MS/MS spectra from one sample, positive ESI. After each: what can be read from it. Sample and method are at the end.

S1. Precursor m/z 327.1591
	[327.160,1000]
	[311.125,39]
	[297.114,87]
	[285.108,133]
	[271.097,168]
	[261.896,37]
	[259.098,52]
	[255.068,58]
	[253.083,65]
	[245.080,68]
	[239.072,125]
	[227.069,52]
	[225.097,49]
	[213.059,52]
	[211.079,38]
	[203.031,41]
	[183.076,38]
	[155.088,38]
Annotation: Composition C20H23O4+; not identified further. A better scan would help confirm this. RT 641 s.

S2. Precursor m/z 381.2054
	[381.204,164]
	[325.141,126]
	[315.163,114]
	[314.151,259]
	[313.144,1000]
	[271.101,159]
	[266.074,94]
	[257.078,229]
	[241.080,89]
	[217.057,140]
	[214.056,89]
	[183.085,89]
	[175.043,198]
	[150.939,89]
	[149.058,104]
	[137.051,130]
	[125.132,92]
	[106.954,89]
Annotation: Best ion formula, uncertain: C22H30NaO4+. A better scan would help confirm this. RT 642 s.

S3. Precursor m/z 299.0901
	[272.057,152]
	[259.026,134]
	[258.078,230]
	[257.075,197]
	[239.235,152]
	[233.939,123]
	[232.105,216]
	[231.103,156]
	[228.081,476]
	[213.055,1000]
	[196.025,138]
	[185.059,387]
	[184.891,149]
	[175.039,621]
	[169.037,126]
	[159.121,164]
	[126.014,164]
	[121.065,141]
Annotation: Best ion formula, uncertain: C17H15O5+. May be an in-source fragment. Much of the strong signal is not assigned to this ion. RT 642 s.

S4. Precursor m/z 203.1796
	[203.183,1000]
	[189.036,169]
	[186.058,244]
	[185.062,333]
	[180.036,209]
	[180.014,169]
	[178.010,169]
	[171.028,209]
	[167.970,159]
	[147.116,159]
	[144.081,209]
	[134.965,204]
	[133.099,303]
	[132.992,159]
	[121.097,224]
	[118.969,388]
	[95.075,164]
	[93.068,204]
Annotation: Neutral losses: C4H8 to 147.116. Fragments with one fitting formula: 147.116 C11H15+. RT 643 s.

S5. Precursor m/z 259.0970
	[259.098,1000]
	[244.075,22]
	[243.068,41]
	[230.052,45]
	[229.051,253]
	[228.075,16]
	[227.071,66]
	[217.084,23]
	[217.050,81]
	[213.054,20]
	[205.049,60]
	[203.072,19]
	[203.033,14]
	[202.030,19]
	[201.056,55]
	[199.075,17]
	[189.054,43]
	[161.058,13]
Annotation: Best ion formula, uncertain: C15H15O4+. May be an in-source fragment. RT 644 s.
Peak assignments: 259.098: C15H15O4+ (precursor); 229.051: C13H9O4+ (C2H6 lost); 227.071: C14H11O3+ (CH4O lost); 217.050: C12H9O4+ (C3H6 lost); 213.054: C13H9O3+ (C2H6O lost); 205.049: C11H9O4+ (C4H6 lost); 199.075: C13H11O2+ (C2H4O2 lost); 189.054: C11H9O3+ (C4H6O lost)

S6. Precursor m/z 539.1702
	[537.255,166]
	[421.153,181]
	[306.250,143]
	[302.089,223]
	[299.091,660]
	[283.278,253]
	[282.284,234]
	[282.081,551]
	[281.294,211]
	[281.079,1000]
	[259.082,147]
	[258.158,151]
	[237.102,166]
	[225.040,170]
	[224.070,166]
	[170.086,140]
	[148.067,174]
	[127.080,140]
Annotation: Composition C30H28NaO8+; not identified further. A better scan would help confirm this. Much of the strong signal is not assigned to this ion. RT 644 s.

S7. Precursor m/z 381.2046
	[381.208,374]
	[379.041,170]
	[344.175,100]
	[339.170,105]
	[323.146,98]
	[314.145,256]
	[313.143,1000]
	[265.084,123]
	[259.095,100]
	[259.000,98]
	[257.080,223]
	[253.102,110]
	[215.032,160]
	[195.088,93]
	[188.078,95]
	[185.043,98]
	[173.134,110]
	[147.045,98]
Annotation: Best ion formula, uncertain: C22H30NaO4+. A better scan would help confirm this. RT 645 s.

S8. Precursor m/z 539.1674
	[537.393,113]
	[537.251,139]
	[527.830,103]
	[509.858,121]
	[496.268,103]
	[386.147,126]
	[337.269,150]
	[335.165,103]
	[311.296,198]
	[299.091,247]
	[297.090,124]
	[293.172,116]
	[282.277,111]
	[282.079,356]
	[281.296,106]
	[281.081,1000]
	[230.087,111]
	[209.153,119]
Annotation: Best ion formula, uncertain: C30H28NaO8+. RT 646 s.

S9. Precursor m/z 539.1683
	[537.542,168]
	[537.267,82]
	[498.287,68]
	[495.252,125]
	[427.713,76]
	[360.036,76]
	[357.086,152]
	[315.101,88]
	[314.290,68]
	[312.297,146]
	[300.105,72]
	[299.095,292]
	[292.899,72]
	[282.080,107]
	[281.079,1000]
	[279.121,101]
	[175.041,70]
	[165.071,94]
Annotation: Composition C30H28NaO8+; not identified further. RT 647 s.

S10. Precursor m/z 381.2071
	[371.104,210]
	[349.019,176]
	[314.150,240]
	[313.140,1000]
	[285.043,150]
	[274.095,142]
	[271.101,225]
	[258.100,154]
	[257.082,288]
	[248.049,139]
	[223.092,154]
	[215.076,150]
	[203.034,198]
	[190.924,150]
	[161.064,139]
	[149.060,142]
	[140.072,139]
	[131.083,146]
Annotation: Best ion formula, uncertain: C24H29O4+. A better scan would help confirm this. Much of the strong signal is not assigned to this ion. RT 647 s.

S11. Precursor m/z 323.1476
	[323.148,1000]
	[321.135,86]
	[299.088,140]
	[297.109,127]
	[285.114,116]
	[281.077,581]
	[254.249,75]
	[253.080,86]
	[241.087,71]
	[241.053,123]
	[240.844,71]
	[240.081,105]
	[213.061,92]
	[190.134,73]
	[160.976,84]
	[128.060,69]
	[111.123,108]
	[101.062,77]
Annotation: Best ion formula, uncertain: C15H24NaO6+. This spectrum alone may not be enough to confirm it. Much of the strong signal is not assigned to this ion. RT 648 s.

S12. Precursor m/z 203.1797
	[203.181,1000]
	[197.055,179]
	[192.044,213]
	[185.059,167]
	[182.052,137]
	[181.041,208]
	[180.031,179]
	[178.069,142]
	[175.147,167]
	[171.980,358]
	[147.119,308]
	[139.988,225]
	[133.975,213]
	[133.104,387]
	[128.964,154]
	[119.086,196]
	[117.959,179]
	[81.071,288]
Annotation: Best ion formula, uncertain: C15H23+. Much of the strong signal is not assigned to this ion. RT 648 s.

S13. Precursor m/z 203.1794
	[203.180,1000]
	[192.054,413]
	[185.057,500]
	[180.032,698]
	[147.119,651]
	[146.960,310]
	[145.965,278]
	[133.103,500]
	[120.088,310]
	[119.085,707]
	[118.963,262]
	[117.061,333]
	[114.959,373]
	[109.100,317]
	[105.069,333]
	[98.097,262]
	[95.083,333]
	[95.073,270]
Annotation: Best ion formula, uncertain: C15H23+. Much of the strong signal is not assigned to this ion. RT 649 s.

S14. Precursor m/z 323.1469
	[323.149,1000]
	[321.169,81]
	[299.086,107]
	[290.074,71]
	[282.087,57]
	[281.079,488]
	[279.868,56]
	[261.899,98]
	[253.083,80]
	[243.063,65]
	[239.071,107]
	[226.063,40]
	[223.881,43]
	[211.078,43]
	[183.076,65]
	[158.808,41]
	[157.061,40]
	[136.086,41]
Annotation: Fragments with one fitting formula: 157.061 C6H9N2O3+. RT 650 s.

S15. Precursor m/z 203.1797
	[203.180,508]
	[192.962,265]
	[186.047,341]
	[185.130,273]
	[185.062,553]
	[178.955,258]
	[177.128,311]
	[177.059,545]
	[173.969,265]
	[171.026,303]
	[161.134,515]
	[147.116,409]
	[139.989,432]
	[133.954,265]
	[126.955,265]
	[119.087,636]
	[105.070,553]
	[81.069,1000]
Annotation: Best ion formula, uncertain: C15H23+. Much of the strong signal is not assigned to this ion. RT 650 s.

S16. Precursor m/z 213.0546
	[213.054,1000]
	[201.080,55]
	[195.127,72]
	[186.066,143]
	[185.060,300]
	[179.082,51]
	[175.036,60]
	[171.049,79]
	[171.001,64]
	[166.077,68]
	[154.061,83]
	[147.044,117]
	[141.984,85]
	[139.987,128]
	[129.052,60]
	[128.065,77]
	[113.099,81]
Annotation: Best ion formula, uncertain: C13H9O3+. RT 651 s.

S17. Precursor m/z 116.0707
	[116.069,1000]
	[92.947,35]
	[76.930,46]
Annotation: Best ion formula, uncertain: C5H10NO2+. RT 651 s.

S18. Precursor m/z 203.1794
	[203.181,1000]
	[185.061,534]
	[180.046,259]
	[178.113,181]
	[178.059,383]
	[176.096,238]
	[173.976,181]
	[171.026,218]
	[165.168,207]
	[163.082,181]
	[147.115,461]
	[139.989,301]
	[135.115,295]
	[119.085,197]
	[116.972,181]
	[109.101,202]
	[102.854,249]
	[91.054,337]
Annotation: Best ion formula, uncertain: C15H23+. Much of the strong signal is not assigned to this ion. RT 653 s.

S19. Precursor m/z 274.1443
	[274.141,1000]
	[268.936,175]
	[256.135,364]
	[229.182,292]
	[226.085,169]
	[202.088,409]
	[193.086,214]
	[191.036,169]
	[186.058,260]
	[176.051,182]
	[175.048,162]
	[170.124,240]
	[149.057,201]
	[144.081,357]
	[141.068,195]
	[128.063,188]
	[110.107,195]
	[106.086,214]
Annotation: Best ion formula, uncertain: C16H20NO3+. RT 653 s.

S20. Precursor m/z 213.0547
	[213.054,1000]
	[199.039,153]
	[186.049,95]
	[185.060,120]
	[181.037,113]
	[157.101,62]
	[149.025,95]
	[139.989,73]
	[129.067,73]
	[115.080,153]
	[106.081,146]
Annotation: Best ion formula, uncertain: C13H9O3+. A better scan would help confirm this. RT 653 s.

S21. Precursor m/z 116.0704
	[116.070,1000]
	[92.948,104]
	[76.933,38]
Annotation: Best ion formula, uncertain: C5H10NO2+. RT 654 s.

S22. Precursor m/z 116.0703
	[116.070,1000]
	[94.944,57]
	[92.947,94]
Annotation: Best ion formula, uncertain: C5H10NO2+. A better scan would help confirm this. RT 655 s.

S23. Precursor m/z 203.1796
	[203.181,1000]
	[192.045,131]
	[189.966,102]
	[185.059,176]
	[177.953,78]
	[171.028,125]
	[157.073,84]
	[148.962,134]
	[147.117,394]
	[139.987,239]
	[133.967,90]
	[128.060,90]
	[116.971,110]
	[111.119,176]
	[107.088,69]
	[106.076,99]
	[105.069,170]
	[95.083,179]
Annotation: Neutral losses: C4H8 to 147.117. Fragments with one fitting formula: 147.117 C11H15+. RT 655 s.

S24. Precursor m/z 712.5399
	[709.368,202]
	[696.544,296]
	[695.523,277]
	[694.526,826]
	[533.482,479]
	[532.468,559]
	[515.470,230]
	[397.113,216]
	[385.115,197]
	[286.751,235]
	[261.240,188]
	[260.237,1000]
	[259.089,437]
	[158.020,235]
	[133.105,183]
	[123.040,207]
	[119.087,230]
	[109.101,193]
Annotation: Composition C40H74NO9+; not identified further. A better scan would help confirm this. RT 656 s.

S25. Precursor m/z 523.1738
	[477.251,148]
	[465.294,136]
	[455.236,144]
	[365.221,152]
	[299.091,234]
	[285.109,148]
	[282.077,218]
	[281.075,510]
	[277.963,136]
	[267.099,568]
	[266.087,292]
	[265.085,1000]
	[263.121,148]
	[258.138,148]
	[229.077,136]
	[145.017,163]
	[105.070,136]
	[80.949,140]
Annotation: Fragments with one fitting formula: 105.070 C8H9+. RT 658 s.

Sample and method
Species: Citrus sinensis
Instrument: maXis 4G
Study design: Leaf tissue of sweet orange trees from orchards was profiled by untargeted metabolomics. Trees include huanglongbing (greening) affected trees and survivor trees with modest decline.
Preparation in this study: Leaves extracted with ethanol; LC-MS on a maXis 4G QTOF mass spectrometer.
Extract: ethanol
Method: maXis 4G LC-MS
Material: leaf
Study: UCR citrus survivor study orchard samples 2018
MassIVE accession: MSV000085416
